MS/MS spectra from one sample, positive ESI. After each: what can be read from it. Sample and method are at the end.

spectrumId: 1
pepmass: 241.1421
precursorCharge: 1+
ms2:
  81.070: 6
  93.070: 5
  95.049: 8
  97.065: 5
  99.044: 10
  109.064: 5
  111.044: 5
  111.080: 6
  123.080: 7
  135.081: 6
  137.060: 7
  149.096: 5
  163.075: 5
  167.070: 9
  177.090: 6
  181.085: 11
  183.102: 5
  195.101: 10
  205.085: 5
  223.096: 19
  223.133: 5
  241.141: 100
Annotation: Mass differences fit H2O to 223.133, C2H6O to 195.101. By mass alone: 149.096 C10H13O+, 111.080 C7H11O+, 111.044 C6H7O2+, 109.064 C7H9O+, 99.044 C5H7O2+, 97.065 C6H9O+, 95.049 C6H7O+, 93.070 C7H9+, 81.070 C6H9+. It comes off at 1.5 min.

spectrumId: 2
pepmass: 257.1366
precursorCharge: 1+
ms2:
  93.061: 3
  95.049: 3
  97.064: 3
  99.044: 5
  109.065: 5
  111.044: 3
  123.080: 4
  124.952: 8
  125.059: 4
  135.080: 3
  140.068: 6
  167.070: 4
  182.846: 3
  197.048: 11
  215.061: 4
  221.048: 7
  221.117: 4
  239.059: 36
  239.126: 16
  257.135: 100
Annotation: Tentative composition C11H22NaO5+. A better scan would help confirm this. It comes off at 1.5 min.

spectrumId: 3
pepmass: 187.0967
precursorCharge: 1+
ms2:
  81.033: 5  # C5H5O+
  85.065: 5  # C5H9O+
  87.044: 7  # C4H7O2+
  93.085: 6
  95.085: 6  # C7H11+
  109.028: 5  # C6H5O2+
  115.075: 14  # C6H11O2+
  123.080: 5
  127.039: 67  # C6H7O3+
  131.085: 6
  141.055: 20  # C7H9O3+
  141.090: 10  # C8H13O2+
  155.034: 100
  159.081: 8
  159.116: 6
  163.940: 5
  169.050: 5
  169.085: 5  # C9H13O3+
  181.879: 5
  187.097: 9  # precursor
Annotation: Likely formula C9H14O4 ([M+H]+, ion C9H15O4+). It comes off at 1.5 min.

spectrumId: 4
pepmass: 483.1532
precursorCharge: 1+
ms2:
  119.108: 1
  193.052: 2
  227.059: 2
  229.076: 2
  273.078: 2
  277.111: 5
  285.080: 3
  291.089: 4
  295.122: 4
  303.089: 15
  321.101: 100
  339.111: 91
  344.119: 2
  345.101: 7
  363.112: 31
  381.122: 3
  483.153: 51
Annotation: Mass differences fit C6H10O5 to 321.101, C6H12O6 to 303.089. It comes off at 1.6 min.

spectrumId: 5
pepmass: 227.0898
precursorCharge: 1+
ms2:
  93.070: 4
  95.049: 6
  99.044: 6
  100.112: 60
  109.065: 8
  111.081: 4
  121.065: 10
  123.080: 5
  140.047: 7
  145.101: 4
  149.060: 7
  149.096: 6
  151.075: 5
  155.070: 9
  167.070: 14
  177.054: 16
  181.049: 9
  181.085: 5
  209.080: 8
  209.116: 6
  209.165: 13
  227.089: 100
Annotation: Mass differences fit H2O to 209.080. By mass alone: 155.070 C8H11O3+, 149.096 C10H13O+, 121.065 C8H9O+, 111.081 C7H11O+, 109.065 C7H9O+, 99.044 C5H7O2+, 95.049 C6H7O+, 93.070 C7H9+. It comes off at 1.4 min.

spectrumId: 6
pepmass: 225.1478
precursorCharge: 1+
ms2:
  81.070: 21  # C6H9+
  95.049: 57  # C6H7O+
  97.065: 20  # C6H9O+
  99.044: 69  # C5H7O2+
  105.070: 24  # C8H9+
  107.086: 46  # C8H11+
  109.065: 39  # C7H9O+
  111.080: 25  # C7H11O+
  119.086: 31  # C9H11+
  121.101: 31
  123.080: 41
  133.101: 18
  135.080: 25
  137.096: 22  # C9H13O+
  139.075: 20  # C8H11O2+
  149.096: 47  # C10H13O+
  161.096: 22  # C11H13O+
  161.132: 20  # C12H17+
  165.091: 19  # C10H13O2+
  189.091: 27
  207.099: 98
  207.151: 100
Annotation: Likely formula C13H20O3 ([M+H]+, ion C13H21O3+). A better scan would help confirm this. It comes off at 1.6 min.

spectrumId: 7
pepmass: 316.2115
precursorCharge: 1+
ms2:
  81.070: 2
  84.081: 6  # C5H10N+
  85.065: 7  # C5H9O+
  87.044: 1
  99.044: 7  # C5H7O2+
  102.091: 7  # C5H12NO+
  115.039: 7  # C5H7O3+
  123.117: 5  # C9H15+
  126.055: 1
  144.065: 3
  159.065: 31  # C7H11O4+
  176.091: 23  # C7H14NO4+
  184.169: 2
  216.123: 100  # C10H18NO4+
  260.149: 2
  316.211: 76  # precursor
Annotation: [M+H]+ of C16H29NO5; best candidate, uncertain: COC(=O)CCC(=O)OCCN1C(C)(C)CC(O)CC1(C)C. It comes off at 1.3 min.
Ranked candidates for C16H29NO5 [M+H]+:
- COC(=O)CCC(=O)OCCN1C(C)(C)CC(O)CC1(C)C: 0.66
- C=C(CC(=O)OC)OOCCN1C(C)(C)CC(O)CC1(C)C: 0.06
- COC(=O)CCC(=O)OCCN1C(C)(C)CCC(O)C1(C)C: 0.03
- something else: 0.25

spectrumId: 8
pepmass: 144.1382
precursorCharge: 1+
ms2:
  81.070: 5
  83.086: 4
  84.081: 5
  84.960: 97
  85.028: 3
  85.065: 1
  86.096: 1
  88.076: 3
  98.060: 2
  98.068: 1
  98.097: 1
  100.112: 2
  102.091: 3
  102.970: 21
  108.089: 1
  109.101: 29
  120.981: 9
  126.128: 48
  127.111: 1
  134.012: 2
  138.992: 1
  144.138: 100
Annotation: Likely formula C8H17NO ([M+H]+, ion C8H18NO+). It comes off at 1.4 min.

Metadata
Organism listed for the study: Homo sapiens
Instrument: Q Exactive
Preparation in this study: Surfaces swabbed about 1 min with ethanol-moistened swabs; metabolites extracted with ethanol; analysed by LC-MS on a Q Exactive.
Setting: house
Extract: ethanol
Material: surface swab
Dataset: Homechem LCMS data
Keywords: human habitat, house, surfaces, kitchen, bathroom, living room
